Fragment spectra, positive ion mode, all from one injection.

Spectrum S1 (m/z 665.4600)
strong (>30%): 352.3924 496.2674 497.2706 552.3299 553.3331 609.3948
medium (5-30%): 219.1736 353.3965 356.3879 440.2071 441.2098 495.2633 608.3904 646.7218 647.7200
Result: Ion formula probably C42H64O4P+. The selected precursor is its M+2 isotope peak. It comes off at 60.6 min.

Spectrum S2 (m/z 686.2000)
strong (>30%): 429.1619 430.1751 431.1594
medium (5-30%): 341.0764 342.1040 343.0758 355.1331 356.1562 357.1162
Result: Reads as siloxane background ion. This scan alone may not settle the call. It comes off at 60.6 min.

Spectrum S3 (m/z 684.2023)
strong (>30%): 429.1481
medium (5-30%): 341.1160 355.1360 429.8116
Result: Reads as siloxane background ion. This scan alone may not settle the call. It comes off at 60.8 min.

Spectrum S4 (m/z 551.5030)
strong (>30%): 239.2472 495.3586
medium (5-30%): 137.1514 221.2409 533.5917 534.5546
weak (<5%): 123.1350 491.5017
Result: Composition C35H67O4+; not identified further. This scan alone may not settle the call. It comes off at 60.8 min.

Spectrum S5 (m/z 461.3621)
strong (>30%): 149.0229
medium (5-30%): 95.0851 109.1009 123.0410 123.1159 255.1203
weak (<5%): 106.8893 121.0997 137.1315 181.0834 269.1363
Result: Ion formula probably C29H49O4+. This spectrum alone may not be enough to confirm it. It comes off at 60.9 min.
Peak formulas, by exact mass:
- 95.0851 C7H11+
- 109.1009 C8H13+
- 121.0997 C9H13+
- 123.1159 C9H15+
- 137.1315 C10H17+
- 149.0229 C8H5O3+

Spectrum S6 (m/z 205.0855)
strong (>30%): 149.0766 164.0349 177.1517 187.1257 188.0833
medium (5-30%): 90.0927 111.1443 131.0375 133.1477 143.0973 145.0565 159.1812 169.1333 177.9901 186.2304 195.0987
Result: Ion formula probably C12H13O3+. This scan alone may not settle the call. Some main peaks are unassigned, so the spectrum may be mixed. It comes off at 61.1 min.

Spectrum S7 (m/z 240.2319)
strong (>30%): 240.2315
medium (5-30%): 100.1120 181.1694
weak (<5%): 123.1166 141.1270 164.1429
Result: Ion formula probably C15H30NO+. It comes off at 61.1 min.
Peak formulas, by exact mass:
- 100.1120 C6H14N+
- 123.1166 C9H15+
- 141.1270 C9H17O+ (loss of C6H13N)
- 240.2315 C15H30NO+ precursor

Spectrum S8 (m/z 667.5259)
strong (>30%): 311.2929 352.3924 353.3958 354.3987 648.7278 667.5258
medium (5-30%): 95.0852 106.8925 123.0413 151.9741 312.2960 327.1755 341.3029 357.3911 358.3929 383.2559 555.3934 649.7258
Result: Composition C41H72NaO5+; not identified further. This scan alone may not settle the call. It comes off at 61.7 min.

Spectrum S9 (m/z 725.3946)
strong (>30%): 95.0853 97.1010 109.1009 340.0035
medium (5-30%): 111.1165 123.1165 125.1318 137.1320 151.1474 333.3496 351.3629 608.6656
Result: Low-mass fragments fit 137.1320 C10H17+, 125.1318 C9H17+, 123.1165 C9H15+, 111.1165 C8H15+, 109.1009 C8H13+, 97.1010 C7H13+, 95.0853 C7H11+. It comes off at 61.8 min.

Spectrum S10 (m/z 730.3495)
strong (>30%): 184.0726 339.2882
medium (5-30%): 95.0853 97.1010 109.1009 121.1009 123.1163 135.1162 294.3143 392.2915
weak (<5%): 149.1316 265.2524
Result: Low-mass fragments fit 123.1163 C9H15+, 121.1009 C9H13+, 109.1009 C8H13+, 97.1010 C7H13+, 95.0853 C7H11+. It comes off at 61.9 min.

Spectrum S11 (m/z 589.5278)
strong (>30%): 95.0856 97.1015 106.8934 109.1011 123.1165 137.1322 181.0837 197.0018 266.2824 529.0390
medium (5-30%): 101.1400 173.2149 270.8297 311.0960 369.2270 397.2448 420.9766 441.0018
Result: Low-mass fragments fit 137.1322 C10H17+, 123.1165 C9H15+, 109.1011 C8H13+, 97.1015 C7H13+, 95.0856 C7H11+. It comes off at 62.0 min.

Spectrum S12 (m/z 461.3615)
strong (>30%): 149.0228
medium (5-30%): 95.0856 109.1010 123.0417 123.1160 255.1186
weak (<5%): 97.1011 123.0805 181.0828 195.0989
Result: C29H49O4+; most likely C29H48O4 as [M+H]+. No structure assigned. Class: Benzene and substituted derivatives. This scan alone may not settle the call. It comes off at 62.0 min.
Peak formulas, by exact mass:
- 95.0856 C7H11+
- 97.1011 C7H13+
- 109.1010 C8H13+
- 123.0805 C8H11O+
- 123.1160 C9H15+
- 149.0228 C8H5O3+
Possible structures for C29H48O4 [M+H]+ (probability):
- 1-O-decyl 2-O-undecyl benzene-1,2-dicarboxylate, CCCCCCCCCCCOC(=O)c1ccccc1C(=O)OCCCCCCCCCC (0.16)
- 2-henicosoxycarbonylbenzoic acid, CCCCCCCCCCCCCCCCCCCCCOC(=O)c1ccccc1C(=O)O (0.06)
- 1-O-decyl 2-O-(9-methyldecyl) benzene-1,2-dicarboxylate, CCCCCCCCCCOC(=O)c1ccccc1C(=O)OCCCCCCCCC(C)C (0.03)
- something else (0.75)

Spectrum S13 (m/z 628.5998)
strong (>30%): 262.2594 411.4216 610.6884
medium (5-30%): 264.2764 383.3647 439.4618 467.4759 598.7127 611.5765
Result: Composition C42H78NO2+; not identified further. This scan alone may not settle the call. Some main peaks are unassigned, so the spectrum may be mixed. It comes off at 62.1 min.

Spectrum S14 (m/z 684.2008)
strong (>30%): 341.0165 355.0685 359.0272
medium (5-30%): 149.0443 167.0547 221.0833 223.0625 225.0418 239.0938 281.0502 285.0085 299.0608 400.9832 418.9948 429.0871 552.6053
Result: Reads as siloxane background ion. It comes off at 62.3 min.

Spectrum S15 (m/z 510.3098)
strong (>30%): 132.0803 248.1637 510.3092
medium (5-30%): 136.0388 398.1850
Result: [M+H]+ of C33H39N3O2, probably Cyasorb, CCCCCCCCOc1ccc(-c2nc(-c3ccc(C)cc3C)nc(-c3ccc(C)cc3C)n2)c(O)c1. Class: Phenol ethers. It comes off at 62.4 min.
Peak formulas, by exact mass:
- 132.0803 C9H10N+
- 136.0388 C7H6NO2+
- 248.1637 C15H22NO2+
- 398.1850 C25H24N3O2+
- 510.3092 C33H40N3O2+ precursor
Possible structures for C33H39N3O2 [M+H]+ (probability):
- Cyasorb, CCCCCCCCOc1ccc(-c2nc(-c3ccc(C)cc3C)nc(-c3ccc(C)cc3C)n2)c(O)c1 (0.82)
- CCCCC(CC)COc1ccc(-c2nc(-c3ccc(C)cc3C)nc(-c3ccc(C)cc3C)n2)c(O)c1 (0.03)
- something else (0.15)

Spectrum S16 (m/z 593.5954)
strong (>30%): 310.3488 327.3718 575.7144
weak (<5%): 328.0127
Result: Composition C38H77N2O2+; not identified further. This scan alone may not settle the call. It comes off at 62.5 min.

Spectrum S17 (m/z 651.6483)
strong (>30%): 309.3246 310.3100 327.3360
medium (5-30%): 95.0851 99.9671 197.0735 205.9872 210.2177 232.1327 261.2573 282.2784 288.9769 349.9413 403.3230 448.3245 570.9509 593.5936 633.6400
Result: Reads as inorganic or metal-containing ion. This scan alone may not settle the call. It comes off at 62.6 min.

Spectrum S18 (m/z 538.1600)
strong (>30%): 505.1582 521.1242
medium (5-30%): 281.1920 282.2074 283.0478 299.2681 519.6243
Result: Ranked ion formulas (unconfirmed): C25H29N3NaO7S+ 0.08. It comes off at 62.7 min.

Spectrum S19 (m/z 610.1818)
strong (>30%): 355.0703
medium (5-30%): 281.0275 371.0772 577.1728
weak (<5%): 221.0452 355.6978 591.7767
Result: Reads as siloxane background ion. It comes off at 63.0 min.

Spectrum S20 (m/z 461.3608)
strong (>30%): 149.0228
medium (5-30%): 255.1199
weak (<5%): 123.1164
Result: C29H49O4+; most likely C29H48O4 as [M+H]+. No structure assigned. Class: Benzene and substituted derivatives. It comes off at 63.0 min.
Peak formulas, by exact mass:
- 123.1164 C9H15+
- 149.0228 C8H5O3+
Possible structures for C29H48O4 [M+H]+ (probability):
- 1-O-decyl 2-O-undecyl benzene-1,2-dicarboxylate, CCCCCCCCCCCOC(=O)c1ccccc1C(=O)OCCCCCCCCCC (0.16)
- 2-henicosoxycarbonylbenzoic acid, CCCCCCCCCCCCCCCCCCCCCOC(=O)c1ccccc1C(=O)O (0.10)
- 2-O-heptan-2-yl 1-O-tetradecyl benzene-1,2-dicarboxylate, CCCCCCCCCCCCCCOC(=O)c1ccccc1C(=O)OC(C)CCCCC (0.03)
- something else (0.71)

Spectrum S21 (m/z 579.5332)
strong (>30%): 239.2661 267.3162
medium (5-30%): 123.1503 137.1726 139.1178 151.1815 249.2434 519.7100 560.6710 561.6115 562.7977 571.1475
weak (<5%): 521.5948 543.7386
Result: Composition C37H71O4+; not identified further. This scan alone may not settle the call. It comes off at 63.1 min.

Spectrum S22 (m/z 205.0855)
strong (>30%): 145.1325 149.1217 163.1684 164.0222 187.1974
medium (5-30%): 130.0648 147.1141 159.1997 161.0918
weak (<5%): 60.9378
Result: Ion formula probably C12H13O3+. This scan alone may not settle the call. Some main peaks are unassigned, so the spectrum may be mixed. It comes off at 63.2 min.

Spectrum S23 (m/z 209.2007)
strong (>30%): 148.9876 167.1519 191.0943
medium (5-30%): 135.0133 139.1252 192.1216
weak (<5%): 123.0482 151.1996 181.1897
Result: Composition C13H25N2+; not identified further. This scan alone may not settle the call. Some main peaks are unassigned, so the spectrum may be mixed. It comes off at 63.2 min.

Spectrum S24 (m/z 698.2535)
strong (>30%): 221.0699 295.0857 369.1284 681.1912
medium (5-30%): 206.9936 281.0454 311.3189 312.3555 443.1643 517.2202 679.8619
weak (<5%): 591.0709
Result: Reads as siloxane background ion. This scan alone may not settle the call. It comes off at 63.4 min.

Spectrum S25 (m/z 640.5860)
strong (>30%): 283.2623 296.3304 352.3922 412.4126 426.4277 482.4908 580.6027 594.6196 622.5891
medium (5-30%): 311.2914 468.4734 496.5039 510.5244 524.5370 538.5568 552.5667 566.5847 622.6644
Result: Ion formula probably C39H78NO5+. It comes off at 63.4 min.
Peak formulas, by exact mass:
- 283.2623 C18H35O2+
- 296.3304 C20H42N+
- 311.2914 C20H39O2+
- 352.3922 C24H50N+
- 412.4126 C26H54NO2+
- 426.4277 C27H56NO2+
- 468.4734 C30H62NO2+
- 482.4908 C31H64NO2+
- 496.5039 C32H66NO2+
- 510.5244 C33H68NO2+
- 524.5370 C34H70NO2+
- 538.5568 C35H72NO2+
- 552.5667 C36H74NO2+ (loss of C3H4O3)
- 566.5847 C37H76NO2+ (loss of C2H2O3)

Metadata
Species: Homo sapiens
Acquired on: LTQ Orbitrap Velos
Study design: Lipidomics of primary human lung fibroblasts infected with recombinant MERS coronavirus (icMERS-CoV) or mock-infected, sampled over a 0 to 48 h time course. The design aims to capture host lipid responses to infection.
Treatment: icMERS-CoV infection
Time: 36 h
Method: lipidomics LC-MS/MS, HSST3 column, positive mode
Material: primary lung fibroblasts
Project: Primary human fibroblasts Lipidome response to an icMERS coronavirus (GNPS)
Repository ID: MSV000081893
